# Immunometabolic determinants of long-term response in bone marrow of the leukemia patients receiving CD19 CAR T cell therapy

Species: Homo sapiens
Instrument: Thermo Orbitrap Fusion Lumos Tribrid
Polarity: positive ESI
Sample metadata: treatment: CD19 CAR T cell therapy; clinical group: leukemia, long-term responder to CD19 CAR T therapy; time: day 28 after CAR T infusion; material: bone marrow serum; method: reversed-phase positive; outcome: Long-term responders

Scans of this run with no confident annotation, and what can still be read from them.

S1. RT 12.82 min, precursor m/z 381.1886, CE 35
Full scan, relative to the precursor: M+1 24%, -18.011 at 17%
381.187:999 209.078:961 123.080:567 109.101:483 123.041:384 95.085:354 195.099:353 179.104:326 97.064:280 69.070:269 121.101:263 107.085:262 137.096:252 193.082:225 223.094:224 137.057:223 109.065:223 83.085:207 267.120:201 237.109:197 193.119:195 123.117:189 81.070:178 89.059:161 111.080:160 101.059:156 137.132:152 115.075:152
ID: Ion C18H30NaO7+, likely [M+Na]+ of C18H30O7; structure open.
Peak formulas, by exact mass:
- m/z 69.070 C5H9+
- m/z 81.070 C6H9+
- m/z 83.085 C6H11+
- m/z 89.059 C4H9O2+
- m/z 95.085 C7H11+
- m/z 97.064 C6H9O+
- m/z 101.059 C5H9O2+
- m/z 107.085 C8H11+
- m/z 109.065 C7H9O+
- m/z 109.101 C8H13+
- m/z 111.080 C7H11O+
- m/z 115.075 C6H11O2+
- m/z 121.101 C9H13+
- m/z 123.041 C5H8NaO2+
- m/z 123.080 C8H11O+
- m/z 123.117 C9H15+
- m/z 137.057 C6H10NaO2+
- m/z 137.096 C9H13O+
- m/z 137.132 C10H17+
- m/z 179.104 C9H16NaO2+
- m/z 193.082 C9H14NaO3+
- m/z 193.119 C10H18NaO2+
- m/z 195.099 C9H16NaO3+
- m/z 209.078 C9H14NaO4+
- m/z 223.094 C10H16NaO4+
- m/z 237.109 C11H18NaO4+
- m/z 267.120 C12H20NaO5+
- m/z 381.187 C18H30NaO7+ (precursor)

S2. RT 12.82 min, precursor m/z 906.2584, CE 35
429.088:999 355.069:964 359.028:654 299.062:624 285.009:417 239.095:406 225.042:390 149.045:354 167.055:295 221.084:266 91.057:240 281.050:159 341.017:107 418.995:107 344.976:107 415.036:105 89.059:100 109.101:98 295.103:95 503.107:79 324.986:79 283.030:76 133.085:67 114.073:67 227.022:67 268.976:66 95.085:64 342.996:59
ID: Fragments with one fitting formula: 133.085 C6H13O3+, 109.101 C8H13+, 95.085 C7H11+, 89.059 C4H9O2+.

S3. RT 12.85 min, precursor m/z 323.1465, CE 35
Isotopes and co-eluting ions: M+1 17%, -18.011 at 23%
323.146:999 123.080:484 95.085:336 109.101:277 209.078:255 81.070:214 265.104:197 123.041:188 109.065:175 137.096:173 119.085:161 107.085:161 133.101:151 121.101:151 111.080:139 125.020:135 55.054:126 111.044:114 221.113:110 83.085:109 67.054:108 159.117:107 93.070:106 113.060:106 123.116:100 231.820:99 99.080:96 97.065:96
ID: Ion C15H24NaO6+, likely [M+Na]+ of C15H24O6; structure open.
Peak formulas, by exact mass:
- m/z 55.054 C4H7+
- m/z 67.054 C5H7+
- m/z 81.070 C6H9+
- m/z 83.085 C6H11+
- m/z 93.070 C7H9+
- m/z 95.085 C7H11+
- m/z 97.065 C6H9O+
- m/z 99.080 C6H11O+
- m/z 107.085 C8H11+
- m/z 109.065 C7H9O+
- m/z 109.101 C8H13+
- m/z 111.044 C6H7O2+
- m/z 111.080 C7H11O+
- m/z 113.060 C6H9O2+
- m/z 119.085 C9H11+
- m/z 121.101 C9H13+
- m/z 123.041 C5H8NaO2+
- m/z 123.080 C8H11O+
- m/z 123.116 C9H15+
- m/z 125.020 C4H6NaO3+
- m/z 133.101 C10H13+
- m/z 137.096 C9H13O+
- m/z 159.117 C12H15+
- m/z 209.078 C9H14NaO4+
- m/z 221.113 C11H18NaO3+
- m/z 265.104 C12H18NaO5+ loss of C3H6O
- m/z 323.146 C15H24NaO6+ (precursor)

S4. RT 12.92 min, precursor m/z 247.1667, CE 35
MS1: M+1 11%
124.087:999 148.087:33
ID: Tentative composition C12H19N6+.
Peak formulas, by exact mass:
- m/z 124.087 C6H10N3+

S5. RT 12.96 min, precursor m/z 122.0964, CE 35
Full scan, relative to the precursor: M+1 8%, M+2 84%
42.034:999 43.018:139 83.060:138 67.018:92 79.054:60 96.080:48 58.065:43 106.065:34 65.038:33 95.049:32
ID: Ion C8H12N+, likely [M+H]+ of C8H11N; structure open.
Peak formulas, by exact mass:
- m/z 42.034 C2H4N+ loss of C6H8
- m/z 58.065 C3H8N+ loss of C5H4
- m/z 79.054 C6H7+ loss of C2H5N
- m/z 96.080 C6H10N+ loss of C2H2

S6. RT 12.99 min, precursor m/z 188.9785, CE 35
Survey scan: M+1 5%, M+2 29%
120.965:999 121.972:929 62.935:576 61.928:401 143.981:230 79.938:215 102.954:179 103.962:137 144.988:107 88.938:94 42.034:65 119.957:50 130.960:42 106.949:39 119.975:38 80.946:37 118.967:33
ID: Likely inorganic or metal-containing ion.

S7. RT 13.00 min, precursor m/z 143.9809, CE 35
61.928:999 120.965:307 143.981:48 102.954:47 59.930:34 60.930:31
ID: Likely inorganic or metal-containing ion. The spectrum may be mixed.

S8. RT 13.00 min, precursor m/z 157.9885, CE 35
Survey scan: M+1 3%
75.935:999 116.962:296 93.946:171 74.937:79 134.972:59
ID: Likely inorganic or metal-containing ion.

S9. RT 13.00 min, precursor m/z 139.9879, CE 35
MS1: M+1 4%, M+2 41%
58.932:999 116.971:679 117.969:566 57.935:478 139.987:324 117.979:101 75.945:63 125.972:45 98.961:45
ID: Likely inorganic or metal-containing ion.

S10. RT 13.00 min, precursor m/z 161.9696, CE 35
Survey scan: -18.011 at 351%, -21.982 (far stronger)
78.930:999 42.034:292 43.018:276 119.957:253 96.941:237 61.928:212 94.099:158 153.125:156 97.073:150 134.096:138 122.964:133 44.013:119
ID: Likely inorganic or metal-containing ion.

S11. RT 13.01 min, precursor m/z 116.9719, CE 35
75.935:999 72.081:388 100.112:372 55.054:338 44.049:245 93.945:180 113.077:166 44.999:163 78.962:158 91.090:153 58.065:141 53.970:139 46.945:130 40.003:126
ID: Not annotated. The spectrum may be mixed.

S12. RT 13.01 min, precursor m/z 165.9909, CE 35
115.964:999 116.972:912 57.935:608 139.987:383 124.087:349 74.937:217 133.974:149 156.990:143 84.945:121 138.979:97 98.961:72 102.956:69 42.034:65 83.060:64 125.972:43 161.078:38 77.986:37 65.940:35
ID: Likely inorganic or metal-containing ion.

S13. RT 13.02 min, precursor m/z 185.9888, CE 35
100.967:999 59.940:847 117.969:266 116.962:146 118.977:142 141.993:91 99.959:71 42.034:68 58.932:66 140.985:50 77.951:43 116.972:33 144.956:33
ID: Likely inorganic or metal-containing ion. The spectrum may be mixed.

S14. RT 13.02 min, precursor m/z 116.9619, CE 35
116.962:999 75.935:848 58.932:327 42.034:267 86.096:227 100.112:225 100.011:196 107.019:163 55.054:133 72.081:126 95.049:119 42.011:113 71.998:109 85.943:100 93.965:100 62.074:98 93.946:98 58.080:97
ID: No annotation.

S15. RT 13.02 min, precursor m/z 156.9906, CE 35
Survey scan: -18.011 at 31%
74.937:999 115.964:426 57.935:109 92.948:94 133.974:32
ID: Likely inorganic or metal-containing ion.
